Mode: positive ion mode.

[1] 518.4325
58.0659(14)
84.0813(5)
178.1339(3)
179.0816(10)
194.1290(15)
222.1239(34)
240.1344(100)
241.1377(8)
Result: Fragments with one fitting formula: 84.0813 C5H10N+. Elutes at 419 s.

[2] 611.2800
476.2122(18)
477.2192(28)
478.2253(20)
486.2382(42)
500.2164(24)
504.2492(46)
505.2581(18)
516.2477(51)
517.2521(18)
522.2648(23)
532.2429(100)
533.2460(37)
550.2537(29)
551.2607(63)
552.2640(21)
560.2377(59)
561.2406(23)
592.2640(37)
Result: Unknown. Elutes at 432 s.

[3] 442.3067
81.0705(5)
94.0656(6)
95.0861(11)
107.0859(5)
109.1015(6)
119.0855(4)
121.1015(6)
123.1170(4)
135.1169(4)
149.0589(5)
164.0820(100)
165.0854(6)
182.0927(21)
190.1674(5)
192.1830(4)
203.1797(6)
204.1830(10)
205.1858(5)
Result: Fragments with one fitting formula: 121.1015 C9H13+, 109.1015 C8H13+, 95.0861 C7H11+, 94.0656 C6H8N+, 81.0705 C6H9+. Elutes at 419 s.

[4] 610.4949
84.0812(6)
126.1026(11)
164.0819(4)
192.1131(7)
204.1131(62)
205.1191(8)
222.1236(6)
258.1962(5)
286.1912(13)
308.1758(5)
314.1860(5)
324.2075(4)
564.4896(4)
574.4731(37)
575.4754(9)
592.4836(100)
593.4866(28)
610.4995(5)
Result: Fragments with one fitting formula: 84.0812 C5H10N+. Elutes at 423 s.

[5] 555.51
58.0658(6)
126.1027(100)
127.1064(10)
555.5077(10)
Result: Fragments with one fitting formula: 58.0658 C3H8N+. Elutes at 454 s.

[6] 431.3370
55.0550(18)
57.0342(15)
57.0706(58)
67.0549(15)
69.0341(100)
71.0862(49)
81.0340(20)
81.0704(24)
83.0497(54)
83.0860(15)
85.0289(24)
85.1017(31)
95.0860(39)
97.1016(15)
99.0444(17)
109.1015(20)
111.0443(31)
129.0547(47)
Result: Fragments with one fitting formula: 129.0547 C6H9O3+, 111.0443 C6H7O2+, 109.1015 C8H13+, 99.0444 C5H7O2+, 97.1016 C7H13+, 95.0860 C7H11+, 85.1017 C6H13+, 85.0289 C4H5O2+, 83.0860 C6H11+, 83.0497 C5H7O+, 81.0704 C6H9+, 81.0340 C5H5O+, 71.0862 C5H11+, 69.0341 C4H5O+, 67.0549 C5H7+. Elutes at 446 s.

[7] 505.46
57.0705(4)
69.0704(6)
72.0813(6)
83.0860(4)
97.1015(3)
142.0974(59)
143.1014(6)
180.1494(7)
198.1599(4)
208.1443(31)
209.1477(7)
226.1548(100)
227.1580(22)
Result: Fragments with one fitting formula: 142.0974 C6H12N3O+, 72.0813 C4H10N+, 69.0704 C5H9+. Elutes at 445 s.

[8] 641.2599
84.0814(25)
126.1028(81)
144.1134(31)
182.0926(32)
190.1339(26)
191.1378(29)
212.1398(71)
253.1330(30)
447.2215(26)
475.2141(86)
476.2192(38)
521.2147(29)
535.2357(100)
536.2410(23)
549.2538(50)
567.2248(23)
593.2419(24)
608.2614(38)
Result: Fragments with one fitting formula: 144.1134 C6H14N3O+, 84.0814 C5H10N+. Often a marker: 84.0814 (lysine or pipecolate immonium); isomers are possible. Elutes at 452 s.

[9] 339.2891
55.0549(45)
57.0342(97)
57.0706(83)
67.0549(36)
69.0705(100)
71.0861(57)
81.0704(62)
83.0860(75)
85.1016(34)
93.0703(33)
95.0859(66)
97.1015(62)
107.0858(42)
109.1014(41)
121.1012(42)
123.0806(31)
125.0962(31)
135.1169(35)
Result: Fragments with one fitting formula: 135.1169 C10H15+, 125.0962 C8H13O+, 123.0806 C8H11O+, 121.1012 C9H13+, 109.1014 C8H13+, 107.0858 C8H11+, 97.1015 C7H13+, 95.0859 C7H11+, 93.0703 C7H9+, 85.1016 C6H13+, 83.0860 C6H11+, 81.0704 C6H9+, 71.0861 C5H11+, 69.0705 C5H9+, 67.0549 C5H7+, 55.0549 C4H7+. Elutes at 455 s.

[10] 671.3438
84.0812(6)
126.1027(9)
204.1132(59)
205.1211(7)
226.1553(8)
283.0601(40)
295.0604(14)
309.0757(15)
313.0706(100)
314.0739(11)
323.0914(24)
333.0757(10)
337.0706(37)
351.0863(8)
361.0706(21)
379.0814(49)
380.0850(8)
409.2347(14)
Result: Fragments with one fitting formula: 84.0812 C5H10N+. Elutes at 422 s.

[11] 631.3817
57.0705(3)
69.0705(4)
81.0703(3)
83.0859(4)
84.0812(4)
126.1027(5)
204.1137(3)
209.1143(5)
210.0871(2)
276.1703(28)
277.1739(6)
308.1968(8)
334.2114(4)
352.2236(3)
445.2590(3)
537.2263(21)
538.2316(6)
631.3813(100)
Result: Fragments with one fitting formula: 84.0812 C5H10N+, 83.0859 C6H11+, 81.0703 C6H9+, 69.0705 C5H9+, 57.0705 C4H9+. Elutes at 442 s.

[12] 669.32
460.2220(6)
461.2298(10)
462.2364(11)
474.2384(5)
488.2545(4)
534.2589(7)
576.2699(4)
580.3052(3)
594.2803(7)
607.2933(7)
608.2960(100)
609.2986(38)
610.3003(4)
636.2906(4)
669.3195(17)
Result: Best ion formula, uncertain: C38H43N4O7+. The selected precursor is its M+2 isotope peak. Elutes at 435 s.

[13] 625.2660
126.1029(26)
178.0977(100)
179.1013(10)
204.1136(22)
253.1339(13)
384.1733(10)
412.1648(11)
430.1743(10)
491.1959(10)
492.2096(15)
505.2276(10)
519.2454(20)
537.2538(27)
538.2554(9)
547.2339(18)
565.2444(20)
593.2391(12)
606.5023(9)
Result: No annotation. Elutes at 451 s.

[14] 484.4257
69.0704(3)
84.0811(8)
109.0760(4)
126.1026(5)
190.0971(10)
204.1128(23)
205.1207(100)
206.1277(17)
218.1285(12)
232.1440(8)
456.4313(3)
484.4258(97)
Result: Fragments with one fitting formula: 84.0811 C5H10N+. Elutes at 455 s.

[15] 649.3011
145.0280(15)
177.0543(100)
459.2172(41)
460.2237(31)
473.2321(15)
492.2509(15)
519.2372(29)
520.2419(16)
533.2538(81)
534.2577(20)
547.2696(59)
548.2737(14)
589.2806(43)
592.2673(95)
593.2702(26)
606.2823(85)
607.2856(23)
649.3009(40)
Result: Unknown. Elutes at 421 s.

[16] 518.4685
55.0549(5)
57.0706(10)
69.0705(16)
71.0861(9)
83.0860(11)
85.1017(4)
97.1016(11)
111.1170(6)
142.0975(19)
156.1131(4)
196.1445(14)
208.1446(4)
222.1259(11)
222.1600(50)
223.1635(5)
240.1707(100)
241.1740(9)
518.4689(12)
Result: Fragments with one fitting formula: 142.0975 C6H12N3O+, 111.1170 C8H15+, 97.1016 C7H13+, 83.0860 C6H11+, 71.0861 C5H11+, 69.0705 C5H9+, 55.0549 C4H7+. Elutes at 440 s.

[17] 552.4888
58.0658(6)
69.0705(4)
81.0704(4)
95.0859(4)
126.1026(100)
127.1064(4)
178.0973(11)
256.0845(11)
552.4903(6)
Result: Fragments with one fitting formula: 58.0658 C3H8N+. Elutes at 445 s.

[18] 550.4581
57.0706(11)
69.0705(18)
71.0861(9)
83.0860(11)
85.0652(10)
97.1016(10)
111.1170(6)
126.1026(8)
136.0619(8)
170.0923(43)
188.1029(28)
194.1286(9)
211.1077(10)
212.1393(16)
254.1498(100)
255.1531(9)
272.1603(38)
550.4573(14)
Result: Fragments with one fitting formula: 170.0923 C7H12N3O2+, 136.0619 C5H6N5+, 111.1170 C8H15+, 97.1016 C7H13+, 85.0652 C5H9O+, 83.0860 C6H11+, 71.0861 C5H11+, 69.0705 C5H9+. Elutes at 427 s.

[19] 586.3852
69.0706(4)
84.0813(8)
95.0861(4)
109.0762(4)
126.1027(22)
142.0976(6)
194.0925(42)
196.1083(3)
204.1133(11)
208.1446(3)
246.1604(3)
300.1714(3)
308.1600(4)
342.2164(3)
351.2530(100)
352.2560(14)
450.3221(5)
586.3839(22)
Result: Fragments with one fitting formula: 142.0976 C6H12N3O+, 84.0813 C5H10N+. Elutes at 429 s.

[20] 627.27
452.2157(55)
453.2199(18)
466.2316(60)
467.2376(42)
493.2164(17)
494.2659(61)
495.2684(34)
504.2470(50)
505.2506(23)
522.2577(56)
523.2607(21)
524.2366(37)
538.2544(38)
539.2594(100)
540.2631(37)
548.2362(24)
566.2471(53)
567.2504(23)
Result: Unassigned. Elutes at 436 s.

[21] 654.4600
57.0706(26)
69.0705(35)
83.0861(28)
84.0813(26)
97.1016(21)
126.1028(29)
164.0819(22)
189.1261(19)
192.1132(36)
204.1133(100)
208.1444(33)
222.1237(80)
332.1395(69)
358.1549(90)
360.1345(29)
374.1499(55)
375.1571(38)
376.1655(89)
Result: Fragments with one fitting formula: 97.1016 C7H13+, 84.0813 C5H10N+, 83.0861 C6H11+, 69.0705 C5H9+. Often a marker: 84.0813 (lysine or pipecolate immonium); isomers are possible. Elutes at 448 s.

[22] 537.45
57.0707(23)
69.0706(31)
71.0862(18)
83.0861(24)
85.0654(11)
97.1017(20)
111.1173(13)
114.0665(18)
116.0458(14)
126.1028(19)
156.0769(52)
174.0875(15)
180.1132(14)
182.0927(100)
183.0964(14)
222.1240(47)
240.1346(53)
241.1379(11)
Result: Fragments with one fitting formula: 174.0875 C6H12N3O3+, 156.0769 C6H10N3O2+, 114.0665 C4H8N3O+, 111.1173 C8H15+, 97.1017 C7H13+, 85.0654 C5H9O+, 83.0861 C6H11+, 71.0862 C5H11+, 69.0706 C5H9+. Elutes at 419 s.

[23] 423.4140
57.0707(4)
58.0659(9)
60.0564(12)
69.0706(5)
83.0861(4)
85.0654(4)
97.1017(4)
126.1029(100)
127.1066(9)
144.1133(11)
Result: Fragments with one fitting formula: 144.1133 C6H14N3O+. Elutes at 423 s.

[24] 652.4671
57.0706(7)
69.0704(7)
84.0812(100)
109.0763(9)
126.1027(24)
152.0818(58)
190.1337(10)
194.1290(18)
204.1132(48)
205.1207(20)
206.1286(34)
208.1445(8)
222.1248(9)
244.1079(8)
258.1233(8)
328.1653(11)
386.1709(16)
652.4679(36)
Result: Fragments with one fitting formula: 152.0818 C7H10N3O+, 109.0763 C6H9N2+, 84.0812 C5H10N+, 69.0704 C5H9+, 57.0706 C4H9+. Often a marker: 84.0812 (lysine or pipecolate immonium); isomers are possible. Elutes at 430 s.

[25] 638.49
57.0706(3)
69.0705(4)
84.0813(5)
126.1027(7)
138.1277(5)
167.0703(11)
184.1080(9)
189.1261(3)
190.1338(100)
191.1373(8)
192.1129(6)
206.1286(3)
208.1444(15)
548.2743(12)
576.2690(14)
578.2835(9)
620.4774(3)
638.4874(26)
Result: Not annotated. Elutes at 454 s.

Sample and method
Source: Euphorbiaceae
Acquired on: Q-Exactive Plus
Preparation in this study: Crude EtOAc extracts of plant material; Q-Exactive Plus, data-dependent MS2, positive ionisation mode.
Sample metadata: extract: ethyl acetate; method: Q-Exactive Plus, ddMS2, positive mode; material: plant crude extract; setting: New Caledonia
Study: New Caledonian Euphorbiaceae part1
Keywords: euphorbiaceae, new-caledonia
Repository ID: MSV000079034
